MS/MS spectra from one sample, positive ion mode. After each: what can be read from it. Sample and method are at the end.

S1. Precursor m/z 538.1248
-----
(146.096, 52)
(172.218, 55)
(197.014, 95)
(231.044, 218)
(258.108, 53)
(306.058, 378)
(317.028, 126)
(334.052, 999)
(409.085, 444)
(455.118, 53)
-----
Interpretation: Neutral losses: C5H7NO3 to 409.085. Low-mass fragments fit 146.096 C10H12N+. RT 13.9 min.

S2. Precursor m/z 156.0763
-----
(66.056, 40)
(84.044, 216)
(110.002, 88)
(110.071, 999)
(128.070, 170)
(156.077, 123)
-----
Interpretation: Likely histidine, NC(Cc1c[nH]cn1)C(=O)O (C6H9N3O2, [M+H]+). RT 11.8 min.
Chance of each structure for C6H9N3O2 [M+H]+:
- 0.72 histidine, NC(Cc1c[nH]cn1)C(=O)O
- 0.28 other

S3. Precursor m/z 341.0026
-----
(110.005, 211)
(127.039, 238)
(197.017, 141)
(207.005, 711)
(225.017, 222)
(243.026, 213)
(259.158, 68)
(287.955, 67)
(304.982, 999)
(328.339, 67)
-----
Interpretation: Neutral losses: 2 H2O to 304.982, H3PO4 to 243.026. RT 15.9 min.

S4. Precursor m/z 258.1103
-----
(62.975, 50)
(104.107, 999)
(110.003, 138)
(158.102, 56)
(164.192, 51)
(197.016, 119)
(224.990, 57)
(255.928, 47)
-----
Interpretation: Best ion formula, uncertain: C8H21NO6P+. RT 14.2 min.

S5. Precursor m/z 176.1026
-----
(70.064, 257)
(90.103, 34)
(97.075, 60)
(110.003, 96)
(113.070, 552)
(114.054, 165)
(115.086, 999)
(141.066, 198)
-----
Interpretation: Likely Citrulline, NC(=O)NCCCC(N)C(=O)O (C6H13N3O3, [M+H]+). Likely class: Carboxylic acids and derivatives. RT 13.6 min.
Chance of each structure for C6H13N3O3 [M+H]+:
- 0.86 Citrulline, NC(=O)NCCCC(N)C(=O)O
- 0.14 other

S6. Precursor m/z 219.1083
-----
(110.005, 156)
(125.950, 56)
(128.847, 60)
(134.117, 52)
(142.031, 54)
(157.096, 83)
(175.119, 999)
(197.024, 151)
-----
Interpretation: Neutral losses: CO2 to 175.119. RT 24.7 min.

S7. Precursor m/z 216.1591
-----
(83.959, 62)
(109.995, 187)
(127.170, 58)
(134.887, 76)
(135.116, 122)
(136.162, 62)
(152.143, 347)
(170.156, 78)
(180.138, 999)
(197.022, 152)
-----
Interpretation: Likely formula C11H21NO3 ([M+H]+, ion C11H22NO3+). RT 4.4 min.

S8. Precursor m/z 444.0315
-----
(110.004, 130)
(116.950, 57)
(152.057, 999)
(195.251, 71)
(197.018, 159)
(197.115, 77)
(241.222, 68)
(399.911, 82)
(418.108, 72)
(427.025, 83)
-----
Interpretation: [M+H]+ of C10H15N5O11P2; best candidate, uncertain: Guanosine diphosphate, Nc1nc(=O)c2ncn(C3OC(COP(=O)(O)OP(=O)(O)O)C(O)C3O)c2[nH]1. RT 15.2 min.
Chance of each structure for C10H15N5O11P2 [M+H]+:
- 0.56 Guanosine diphosphate, Nc1nc(=O)c2ncn(C3OC(COP(=O)(O)OP(=O)(O)O)C(O)C3O)c2[nH]1
- 0.44 other

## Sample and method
Species: Schizosaccharomyces pombe
MS platform: LTQ Orbitrap Classic (Thermo Scientific)
Material: cell extract
Study: MetaboLights MTBLS316 - GNPS Specific biomarkers for stochastic division patterns and starvation-induced quiescence under limited glucose levels in fission yeast
Tags: Schizosaccharomyces pombe
